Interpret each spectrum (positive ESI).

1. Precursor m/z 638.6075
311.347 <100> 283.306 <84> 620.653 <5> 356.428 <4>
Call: Ion formula probably C40H80NO4+. Much of the strong signal is not assigned to this ion. Observed at 1422 s.

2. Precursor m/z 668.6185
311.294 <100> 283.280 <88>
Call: Ion formula probably C41H82NO5+. A better scan would help confirm this. Confidence 0.82. Observed at 1416 s.

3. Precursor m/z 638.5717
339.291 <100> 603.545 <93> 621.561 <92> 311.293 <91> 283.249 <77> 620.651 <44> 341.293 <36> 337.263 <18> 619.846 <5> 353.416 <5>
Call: Ion formula C39H76NO5+; adduct and structure open. Observed at 1410 s.

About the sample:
Acquired on: LTQ Velos ETD
Sample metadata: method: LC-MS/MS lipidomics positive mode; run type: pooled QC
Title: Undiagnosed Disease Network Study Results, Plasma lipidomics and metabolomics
